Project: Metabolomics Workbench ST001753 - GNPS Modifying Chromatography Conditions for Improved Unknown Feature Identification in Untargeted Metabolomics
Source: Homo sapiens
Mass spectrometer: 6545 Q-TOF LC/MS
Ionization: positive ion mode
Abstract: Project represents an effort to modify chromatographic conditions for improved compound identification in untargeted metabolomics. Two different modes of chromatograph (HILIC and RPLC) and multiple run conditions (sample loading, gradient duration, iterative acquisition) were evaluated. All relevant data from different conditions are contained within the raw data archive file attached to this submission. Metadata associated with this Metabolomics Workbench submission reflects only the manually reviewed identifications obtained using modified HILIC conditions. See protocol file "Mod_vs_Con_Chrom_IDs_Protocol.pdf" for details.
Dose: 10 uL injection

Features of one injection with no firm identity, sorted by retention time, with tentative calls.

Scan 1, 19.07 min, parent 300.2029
45.0335 / 100 [C2H5O+];
89.0587 / 88 [C4H9O2+];
89.0942 / 3;
123.1161 / 46 [C9H15+];
123.1506 / 3;
131.0813 / 7;
132.0890 / 10;
133.0862 / 79 [C6H13O3+];
177.1076 / 8;
196.1694 / 10;
210.1877 / 25;
218.1266 / 9;
264.0690 / 15;
283.1781 / 38
Annotation: [M+NH4]+ of C12H26O7, probably Hexaethylene glycol, OCCOCCOCCOCCOCCOCCO. Estimated probability 0.87.
Ranked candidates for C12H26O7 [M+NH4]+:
  Hexaethylene glycol, OCCOCCOCCOCCOCCOCCO (87%)
  none of these (13%)

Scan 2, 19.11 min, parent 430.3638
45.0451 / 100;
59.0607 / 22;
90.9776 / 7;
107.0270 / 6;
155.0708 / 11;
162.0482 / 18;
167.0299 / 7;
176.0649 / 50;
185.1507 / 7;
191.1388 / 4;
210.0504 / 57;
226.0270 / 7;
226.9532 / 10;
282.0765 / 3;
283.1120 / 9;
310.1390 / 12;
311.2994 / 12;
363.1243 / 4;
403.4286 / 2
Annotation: Small ions: 155.0708 C8H11O3+, 59.0607 C2H7N2+.

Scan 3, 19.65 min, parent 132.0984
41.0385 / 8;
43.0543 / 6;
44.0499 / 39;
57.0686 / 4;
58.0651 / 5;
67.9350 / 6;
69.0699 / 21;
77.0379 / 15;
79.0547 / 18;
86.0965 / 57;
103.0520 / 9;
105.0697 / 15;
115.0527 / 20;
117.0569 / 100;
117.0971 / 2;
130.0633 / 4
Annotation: Not annotated.

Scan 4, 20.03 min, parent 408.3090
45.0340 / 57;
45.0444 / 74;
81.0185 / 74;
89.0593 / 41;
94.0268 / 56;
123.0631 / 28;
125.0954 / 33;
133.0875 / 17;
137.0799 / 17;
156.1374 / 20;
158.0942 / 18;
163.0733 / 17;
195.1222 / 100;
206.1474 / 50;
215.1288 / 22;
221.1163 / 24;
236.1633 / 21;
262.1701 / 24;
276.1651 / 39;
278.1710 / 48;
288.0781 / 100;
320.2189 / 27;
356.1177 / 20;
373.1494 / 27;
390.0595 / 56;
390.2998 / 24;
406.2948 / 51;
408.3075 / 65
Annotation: Mass differences fit H2O to 390.2998. Small ions: 89.0593 C4H9O2+, 45.0340 C2H5O+. Often a marker: 89.0593 (polyethylene glycol unit); isomers are possible.

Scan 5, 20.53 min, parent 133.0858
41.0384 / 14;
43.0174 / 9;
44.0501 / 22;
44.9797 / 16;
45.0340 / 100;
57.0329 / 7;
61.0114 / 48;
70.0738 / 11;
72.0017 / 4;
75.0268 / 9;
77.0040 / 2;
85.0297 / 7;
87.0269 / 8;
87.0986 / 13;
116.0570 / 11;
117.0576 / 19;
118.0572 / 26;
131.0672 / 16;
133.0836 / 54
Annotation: Small ions: 57.0329 C3H5O+, 45.0340 C2H5O+, 43.0174 C2H3O+, 41.0384 C3H5+.

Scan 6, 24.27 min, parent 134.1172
53.0385 / 2;
57.0335 / 20 [C3H5O+];
58.0664 / 16;
59.0719 / 8;
79.0533 / 13;
86.0974 / 100 [C5H12N+];
107.0574 / 3;
115.0536 / 11;
134.1159 / 12 [C6H16NO2+ precursor]
Annotation: C6H16NO2+; most likely C6H15NO2 as [M+H]+. No structure assigned. Estimated probability 0.87.

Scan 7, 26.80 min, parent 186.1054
41.0381 / 16 [C3H5+];
44.0493 / 21 [C2H6N+];
57.0695 / 47 [C4H9+];
74.0970 / 63 [C4H12N+];
81.0697 / 15 [C6H9+];
96.0803 / 13 [C6H10N+];
115.1202 / 10;
127.0325 / 65 [C5H7N2S+];
128.0419 / 3;
130.1597 / 100;
183.8058 / 2;
186.1058 / 12 [C8H16N3S+ precursor]
Annotation: Ion formula probably C8H16N3S+. Estimated probability 0.57.
Ranked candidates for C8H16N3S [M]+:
  C[N+](C)(C)CCc1c[nH]c(=S)[nH]1 (19%)
  C[N+](C)(C)CCn1cc[nH]c1=S (in silico) (3%)
  none of these (78%)

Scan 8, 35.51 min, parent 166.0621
53.0364 / 5;
59.0727 / 8;
71.0722 / 20;
79.0527 / 5;
80.9717 / 4;
86.0962 / 100 [C5H12N+];
97.0515 / 3;
121.0910 / 3;
123.0798 / 8;
124.0853 / 20;
151.0976 / 13;
166.0609 / 6 [C5H13NO3P+ precursor]
Annotation: Ion formula probably C5H13NO3P+. Another ion of the same compound would help confirm this. Estimated probability 0.71.

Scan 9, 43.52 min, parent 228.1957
55.0548 / 70 [C4H7+];
67.0554 / 100;
81.0688 / 68 [C6H9+];
84.0808 / 59 [C5H10N+];
95.0847 / 20 [C7H11+];
97.1000 / 38 [C7H13+];
121.0982 / 8;
124.0827 / 11;
147.1187 / 26
Annotation: Ion formula C13H26NO2+; adduct and structure open. Estimated probability 0.99.
Ranked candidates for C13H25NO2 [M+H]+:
  13-aminotridec-8-enoic acid, NCCCCC=CCCCCCCC(=O)O (44%)
  none of these (56%)

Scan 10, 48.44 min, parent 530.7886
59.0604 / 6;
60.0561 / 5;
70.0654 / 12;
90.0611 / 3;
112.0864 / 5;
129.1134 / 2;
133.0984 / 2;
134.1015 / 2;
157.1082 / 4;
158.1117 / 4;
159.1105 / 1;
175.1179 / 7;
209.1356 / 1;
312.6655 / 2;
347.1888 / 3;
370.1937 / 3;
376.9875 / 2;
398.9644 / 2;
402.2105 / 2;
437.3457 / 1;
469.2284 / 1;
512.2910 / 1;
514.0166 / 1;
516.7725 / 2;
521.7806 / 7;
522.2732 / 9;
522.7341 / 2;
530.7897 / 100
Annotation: Small ions: 70.0654 C4H8N+, 59.0604 C2H7N2+. Often a marker: 70.0654 (proline immonium); isomers are possible.

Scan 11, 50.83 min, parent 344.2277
45.0334 / 41 [C2H5O+];
45.0441 / 26;
87.0456 / 5;
89.0598 / 100 [C4H9O2+];
90.0595 / 4;
112.0996 / 2;
121.0524 / 10;
133.0883 / 8;
134.0837 / 6;
138.0891 / 6;
159.0839 / 13;
171.0466 / 2;
177.1168 / 4;
227.2078 / 7;
239.1402 / 10;
241.0109 / 10;
255.2213 / 4;
283.2654 / 15;
284.9911 / 4;
300.0254 / 4;
301.0340 / 22
Annotation: [M+NH4]+ of C14H30O8, probably heptaethylene glycol, OCCOCCOCCOCCOCCOCCOCCO. Estimated probability 0.71.
Ranked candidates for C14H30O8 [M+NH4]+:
  heptaethylene glycol, OCCOCCOCCOCCOCCOCCOCCO (71%)
  none of these (29%)

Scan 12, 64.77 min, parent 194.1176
58.0650 / 38 [C3H8N+];
77.0364 / 5;
107.0486 / 35 [C7H7O+];
135.0440 / 100 [C8H7O2+];
136.0746 / 13 [C8H10NO+];
147.9091 / 4;
150.9665 / 22;
194.1159 / 30 [C11H16NO2+ precursor]
Annotation: [M]+ of C11H16NO2; best candidate, uncertain: (4-carboxyphenyl)methyl-trimethylazanium, C[N+](C)(C)Cc1ccc(C(=O)O)cc1. Estimated probability 0.55.
Ranked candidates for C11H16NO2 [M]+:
  (4-carboxyphenyl)methyl-trimethylazanium, C[N+](C)(C)Cc1ccc(C(=O)O)cc1 (55%)
  (3-carboxyphenyl)methyl-trimethylazanium, C[N+](C)(C)Cc1cccc(C(=O)O)c1 (6%)
  none of these (39%)

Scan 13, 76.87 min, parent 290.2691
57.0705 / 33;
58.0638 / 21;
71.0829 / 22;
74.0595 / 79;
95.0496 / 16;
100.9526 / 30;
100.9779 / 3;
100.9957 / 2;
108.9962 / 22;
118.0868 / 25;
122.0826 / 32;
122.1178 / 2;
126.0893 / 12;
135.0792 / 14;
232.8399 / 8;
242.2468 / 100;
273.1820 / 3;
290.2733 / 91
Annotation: Candidate ion formulas, none certain: C16H36NO3+ (50% of fragment height). If C16H36NO3+: assigned ions: 242.2468 C15H32NO+, 118.0868 C5H12NO2+, 95.0496 C6H7O+, 74.0595 C3H8NO+, 57.0705 C4H9+.

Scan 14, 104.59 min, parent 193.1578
43.0184 / 97 [C2H3O+];
75.0045 / 35;
82.0635 / 4;
83.0468 / 15;
95.0860 / 100 [C7H11+];
97.0647 / 51 [C6H9O+];
107.0824 / 8;
109.0643 / 44 [C7H9O+];
133.1000 / 58 [C10H13+];
147.1185 / 44
Annotation: Ion formula probably C13H21O+. Estimated probability 0.51.
Ranked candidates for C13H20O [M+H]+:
  4a,5,6-trimethyl-3,4,5,6,7,8-hexahydronaphthalen-2-one, CC1CCC2=CC(=O)CCC2(C)C1C (14%)
  CC12CCCC=C1C(C)(C)C(=O)CC2 (4%)
  4a,8,8-trimethyl-4,5,6,7-tetrahydro-3H-naphthalen-2-one, CC1(C)CCCC2(C)CCC(=O)C=C12 (4%)
  none of these (78%)

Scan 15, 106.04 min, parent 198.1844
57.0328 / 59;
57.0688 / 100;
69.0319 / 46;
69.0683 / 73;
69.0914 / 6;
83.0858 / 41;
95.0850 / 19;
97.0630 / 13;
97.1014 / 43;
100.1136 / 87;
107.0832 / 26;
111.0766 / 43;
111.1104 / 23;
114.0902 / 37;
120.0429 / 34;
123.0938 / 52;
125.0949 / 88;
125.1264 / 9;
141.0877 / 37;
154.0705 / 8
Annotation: Ion formula probably C12H24NO+.
